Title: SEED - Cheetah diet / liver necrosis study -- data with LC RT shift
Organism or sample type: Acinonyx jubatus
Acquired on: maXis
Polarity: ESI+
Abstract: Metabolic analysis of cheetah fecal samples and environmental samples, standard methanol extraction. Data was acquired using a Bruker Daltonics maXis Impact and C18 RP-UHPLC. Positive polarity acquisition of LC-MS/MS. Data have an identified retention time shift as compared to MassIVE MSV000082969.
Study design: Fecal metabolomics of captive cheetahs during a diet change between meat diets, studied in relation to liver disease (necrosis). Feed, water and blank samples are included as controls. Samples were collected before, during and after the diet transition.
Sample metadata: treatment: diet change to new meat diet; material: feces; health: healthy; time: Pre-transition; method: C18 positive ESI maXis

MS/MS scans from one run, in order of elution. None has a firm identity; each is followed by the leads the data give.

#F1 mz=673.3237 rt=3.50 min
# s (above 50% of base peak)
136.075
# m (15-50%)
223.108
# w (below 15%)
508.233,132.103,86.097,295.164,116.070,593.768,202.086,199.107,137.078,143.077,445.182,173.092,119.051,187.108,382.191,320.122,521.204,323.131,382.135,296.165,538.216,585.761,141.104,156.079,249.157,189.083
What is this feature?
Fragments with one fitting formula: 136.075 C8H10NO+, 116.070 C5H10NO2+, 86.097 C5H12N+. No confident formula. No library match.

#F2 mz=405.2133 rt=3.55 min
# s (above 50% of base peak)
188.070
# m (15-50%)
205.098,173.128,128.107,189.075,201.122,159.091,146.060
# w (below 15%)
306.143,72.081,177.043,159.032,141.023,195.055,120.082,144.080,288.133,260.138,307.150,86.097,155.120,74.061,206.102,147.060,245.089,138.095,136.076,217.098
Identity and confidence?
Fragment formulas: 188.070 C11H10NO2+, 173.128 C8H17N2O2+, 128.107 C7H14NO+. [M+H]+ of C20H28N4O5; probably CC(C)C(N)C(=O)NC(C(=O)NC(Cc1c[nH]c2ccccc12)C(=O)O)C(C)O or a near isomer. Likely class: Polypeptides.
Ranked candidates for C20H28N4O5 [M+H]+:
- CC(C)C(N)C(=O)NC(C(=O)NC(Cc1c[nH]c2ccccc12)C(=O)O)C(C)O (0.72)
- none of these (0.28)

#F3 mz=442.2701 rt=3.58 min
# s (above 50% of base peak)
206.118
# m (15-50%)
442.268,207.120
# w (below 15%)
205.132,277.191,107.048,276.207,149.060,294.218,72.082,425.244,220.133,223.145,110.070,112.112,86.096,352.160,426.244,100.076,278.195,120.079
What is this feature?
Ion C25H36N3O4+, likely [M+H]+ of C25H35N3O4; structure open.
Ranked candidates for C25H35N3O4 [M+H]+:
- NCCCCN(CCCNC(=O)CCc1ccc(O)cc1)C(=O)CCc1ccc(O)cc1 (in silico) (0.11)
- O=C(CCc1ccc(O)cc1)NCCCCNCCCNC(=O)CCc1ccc(O)cc1 (in silico) (0.05)
- none of these (0.84)

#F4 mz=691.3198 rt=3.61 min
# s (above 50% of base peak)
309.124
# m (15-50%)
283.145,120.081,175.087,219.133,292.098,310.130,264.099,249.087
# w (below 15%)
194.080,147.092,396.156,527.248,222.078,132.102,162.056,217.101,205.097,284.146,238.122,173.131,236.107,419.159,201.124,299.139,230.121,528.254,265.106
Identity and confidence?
Main product ions: 283.145 C17H19N2O2+, 175.087 C10H11N2O+, 120.081 C8H10N+. Best ion formula, uncertain: C33H47N4O12+.

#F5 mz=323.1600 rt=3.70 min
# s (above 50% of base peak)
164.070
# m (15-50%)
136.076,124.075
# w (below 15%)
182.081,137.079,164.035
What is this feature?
Fragment formulas: 182.081 C9H12NO3+, 164.070 C9H10NO2+, 136.076 C8H10NO+, 124.075 C7H10NO+. Best ion formula, uncertain: C16H23N2O5+.

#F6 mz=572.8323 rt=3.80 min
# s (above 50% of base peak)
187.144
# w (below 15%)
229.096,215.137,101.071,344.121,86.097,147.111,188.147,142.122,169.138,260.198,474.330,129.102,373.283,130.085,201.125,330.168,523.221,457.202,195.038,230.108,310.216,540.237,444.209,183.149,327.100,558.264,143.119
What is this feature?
Fragments with one fitting formula: 129.102 C6H13N2O+, 101.071 C4H9N2O+. No confident formula. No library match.

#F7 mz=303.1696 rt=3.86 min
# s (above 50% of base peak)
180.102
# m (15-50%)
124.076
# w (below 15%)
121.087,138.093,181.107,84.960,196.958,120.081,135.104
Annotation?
Peaks explained: 180.102 C10H14NO2+, 124.076 C7H10NO+, 120.081 C8H10N+. Best ion formula, uncertain: C17H23N2O3+.

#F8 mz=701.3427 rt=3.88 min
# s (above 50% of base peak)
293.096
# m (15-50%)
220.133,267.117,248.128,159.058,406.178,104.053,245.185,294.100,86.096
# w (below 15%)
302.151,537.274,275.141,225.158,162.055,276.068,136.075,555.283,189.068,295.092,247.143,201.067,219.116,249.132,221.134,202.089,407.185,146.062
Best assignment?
Fragments with one fitting formula: 136.075 C8H10NO+, 86.096 C5H12N+. No confident formula. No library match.

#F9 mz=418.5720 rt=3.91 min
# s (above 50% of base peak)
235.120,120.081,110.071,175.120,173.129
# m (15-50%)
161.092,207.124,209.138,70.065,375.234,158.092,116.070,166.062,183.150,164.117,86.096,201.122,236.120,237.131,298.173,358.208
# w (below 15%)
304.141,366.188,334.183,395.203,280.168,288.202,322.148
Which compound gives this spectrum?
Fragments with one fitting formula: 161.092 C6H13N2O3+, 120.081 C8H10N+, 110.071 C5H8N3+. No confident formula. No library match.

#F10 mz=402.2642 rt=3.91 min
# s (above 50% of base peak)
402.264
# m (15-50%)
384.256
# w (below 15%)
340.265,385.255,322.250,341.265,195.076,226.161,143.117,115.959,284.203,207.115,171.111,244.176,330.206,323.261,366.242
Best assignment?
Best ion formula, uncertain: C24H36NO4+. A better scan would help confirm this.

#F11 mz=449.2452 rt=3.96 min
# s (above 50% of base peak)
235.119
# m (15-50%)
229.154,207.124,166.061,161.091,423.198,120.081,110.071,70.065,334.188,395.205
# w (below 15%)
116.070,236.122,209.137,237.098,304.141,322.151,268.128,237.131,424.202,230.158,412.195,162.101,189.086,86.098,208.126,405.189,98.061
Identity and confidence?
Likely magnesium adduct ion: MgC17H37N4O8+.

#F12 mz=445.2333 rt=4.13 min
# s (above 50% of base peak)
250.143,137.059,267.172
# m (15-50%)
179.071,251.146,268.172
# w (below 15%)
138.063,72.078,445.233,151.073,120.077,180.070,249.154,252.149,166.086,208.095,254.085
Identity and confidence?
Tentatively JBIR-94, COc1cc(CCC(=O)NCCCCNC(=O)CCc2ccc(O)c(OC)c2)ccc1O (C24H32N2O6, [M+H]+). Likely class: Phenols. A better scan would help confirm this.
Ranked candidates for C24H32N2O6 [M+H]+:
- JBIR-94, COc1cc(CCC(=O)NCCCCNC(=O)CCc2ccc(O)c(OC)c2)ccc1O (0.64)
- none of these (0.36)

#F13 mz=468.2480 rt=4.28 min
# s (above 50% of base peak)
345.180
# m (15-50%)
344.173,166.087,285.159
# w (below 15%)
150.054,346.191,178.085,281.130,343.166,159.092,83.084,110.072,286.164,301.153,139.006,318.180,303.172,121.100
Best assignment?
Best ion formula, uncertain: C26H34N3O5+. A better scan would help confirm this.

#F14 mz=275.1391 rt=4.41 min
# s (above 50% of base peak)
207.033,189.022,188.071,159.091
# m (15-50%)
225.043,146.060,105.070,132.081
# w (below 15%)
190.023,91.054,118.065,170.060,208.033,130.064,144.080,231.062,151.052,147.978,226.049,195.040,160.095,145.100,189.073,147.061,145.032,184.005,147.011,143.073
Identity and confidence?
Peaks explained: 188.071 C11H10NO2+, 159.091 C10H11N2+, 146.060 C9H8NO+, 105.070 C8H9+. Tentatively C4:0 N-Acyl Tryptophan, CCCC(=O)NC(Cc1c[nH]c2ccccc12)C(=O)O or a related isomer (C15H18N2O3, [M+H]+). The candidate was generated in silico. Much of the strong signal is not assigned to this ion.

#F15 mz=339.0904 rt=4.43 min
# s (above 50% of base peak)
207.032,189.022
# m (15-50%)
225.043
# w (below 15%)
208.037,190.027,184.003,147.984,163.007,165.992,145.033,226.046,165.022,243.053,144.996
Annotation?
Likely siloxane background ion.

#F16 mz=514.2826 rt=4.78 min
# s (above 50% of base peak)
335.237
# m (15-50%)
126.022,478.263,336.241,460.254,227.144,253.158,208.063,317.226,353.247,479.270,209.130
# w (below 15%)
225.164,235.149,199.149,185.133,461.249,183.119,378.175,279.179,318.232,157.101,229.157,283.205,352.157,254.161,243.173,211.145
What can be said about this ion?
Tentatively 7-oxo-taurodeoxycholate, CC(CCC(=O)NCCS(=O)(=O)O)C1CCC2C3C(=O)CC4CC(O)CCC4(C)C3CC(O)C12C (C26H43NO7S, [M+H]+).
Ranked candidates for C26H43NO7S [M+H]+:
- 7-oxo-taurodeoxycholate, CC(CCC(=O)NCCS(=O)(=O)O)C1CCC2C3C(=O)CC4CC(O)CCC4(C)C3CC(O)C12C (0.52)
- none of these (0.48)

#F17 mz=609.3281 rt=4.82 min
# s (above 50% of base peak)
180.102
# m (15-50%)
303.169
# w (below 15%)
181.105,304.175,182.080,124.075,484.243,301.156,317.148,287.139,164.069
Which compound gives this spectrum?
Fragments: 303.169 C17H23N2O3+, 180.102 C10H14NO2+. Ion C33H45N4O7+, likely [M+H]+ of C33H44N4O7; structure open.
Ranked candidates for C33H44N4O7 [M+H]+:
- CCC1=C(C)C(Cc2[nH]c(Cc3[nH]c(CC4NC(=O)C(C)=C4CCO)c(C)c3CCC(=O)O)c(CCC(=O)O)c2C)NC1=O (0.30)
- CC=C1C(=O)NC(Cc2[nH]c(Cc3[nH]c(=CC4NC(=O)C(C)C4CC)c(=CO)c3CCC(=O)O)c(CCC(=O)O)c2C)C1C (0.04)
- CCC1C(=O)NC(Cc2[nH]c(Cc3[nH]c(C=C4NC(=O)C(C)C4CC)c(C)c3CCC(=O)O)c(CCC(=O)O)c2C)C1=CO (0.04)
- none of these (0.62)

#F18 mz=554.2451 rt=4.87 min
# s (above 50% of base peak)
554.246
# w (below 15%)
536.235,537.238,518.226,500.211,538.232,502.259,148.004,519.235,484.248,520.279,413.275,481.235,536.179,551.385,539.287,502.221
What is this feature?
Neutral losses: H2O to 536.235, 3 H2O to 500.211. No confident formula. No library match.

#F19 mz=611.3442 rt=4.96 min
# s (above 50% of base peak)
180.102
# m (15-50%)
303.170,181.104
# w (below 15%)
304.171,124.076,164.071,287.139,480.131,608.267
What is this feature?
Assigned ions: 303.170 C17H23N2O3+, 180.102 C10H14NO2+, 124.076 C7H10NO+. Ion C33H47N4O7+, likely [M+H]+ of C33H46N4O7; structure open.
